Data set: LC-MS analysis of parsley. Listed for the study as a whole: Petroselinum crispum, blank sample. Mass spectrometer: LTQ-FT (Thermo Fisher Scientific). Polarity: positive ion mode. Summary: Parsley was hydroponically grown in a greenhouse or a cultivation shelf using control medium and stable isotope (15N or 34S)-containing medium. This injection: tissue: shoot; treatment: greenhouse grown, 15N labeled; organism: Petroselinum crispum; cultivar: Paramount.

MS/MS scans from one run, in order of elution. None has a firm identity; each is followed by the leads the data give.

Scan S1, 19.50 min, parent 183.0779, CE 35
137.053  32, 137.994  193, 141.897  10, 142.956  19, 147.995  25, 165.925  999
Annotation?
Best ion formula, uncertain: C6H16O4P+. Much of the strong signal is not assigned to this ion. The spectrum may be mixed.

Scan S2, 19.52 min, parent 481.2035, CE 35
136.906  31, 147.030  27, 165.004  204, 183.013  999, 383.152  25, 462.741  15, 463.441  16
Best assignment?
No annotation. The spectrum may be mixed.

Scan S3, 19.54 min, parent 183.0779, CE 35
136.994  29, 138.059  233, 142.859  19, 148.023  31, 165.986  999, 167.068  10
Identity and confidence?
Best ion formula, uncertain: C6H16O4P+. Much of the strong signal is not assigned to this ion. The spectrum may be mixed.

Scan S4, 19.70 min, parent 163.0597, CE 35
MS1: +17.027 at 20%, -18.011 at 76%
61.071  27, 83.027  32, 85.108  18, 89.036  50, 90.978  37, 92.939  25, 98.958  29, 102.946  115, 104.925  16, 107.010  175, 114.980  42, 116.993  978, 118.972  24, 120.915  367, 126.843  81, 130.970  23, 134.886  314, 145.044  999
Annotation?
Best ion formula, uncertain: C6H11O5+. Another ion of the same compound would help confirm this. Much of the strong signal is not assigned to this ion.

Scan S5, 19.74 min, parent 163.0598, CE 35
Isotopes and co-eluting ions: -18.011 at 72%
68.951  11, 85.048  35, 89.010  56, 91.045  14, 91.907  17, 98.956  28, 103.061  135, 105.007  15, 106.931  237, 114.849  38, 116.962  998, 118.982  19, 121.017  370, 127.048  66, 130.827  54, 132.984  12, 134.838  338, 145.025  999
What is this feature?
Best ion formula, uncertain: C6H11O5+. Another ion of the same compound would help confirm this. Much of the strong signal is not assigned to this ion.

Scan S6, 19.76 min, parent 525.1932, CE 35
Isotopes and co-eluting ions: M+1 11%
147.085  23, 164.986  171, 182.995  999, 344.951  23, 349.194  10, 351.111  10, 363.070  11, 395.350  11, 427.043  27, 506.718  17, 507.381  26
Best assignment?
Tentative formulas, best first: C28H28F3N4OS+, score 0.18.

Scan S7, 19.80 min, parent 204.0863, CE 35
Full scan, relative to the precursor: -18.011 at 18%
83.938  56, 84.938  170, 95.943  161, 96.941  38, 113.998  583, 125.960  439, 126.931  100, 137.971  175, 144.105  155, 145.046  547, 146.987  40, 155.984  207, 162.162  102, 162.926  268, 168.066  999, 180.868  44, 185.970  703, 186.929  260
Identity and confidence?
Best ion formula, uncertain: C8H14NO5+. Another ion of the same compound would help confirm this. Much of the strong signal is not assigned to this ion.

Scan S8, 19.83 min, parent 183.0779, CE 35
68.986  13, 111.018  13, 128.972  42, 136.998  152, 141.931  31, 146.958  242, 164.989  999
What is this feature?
Best ion formula, uncertain: C6H16O4P+. Much of the strong signal is not assigned to this ion. The spectrum may be mixed.
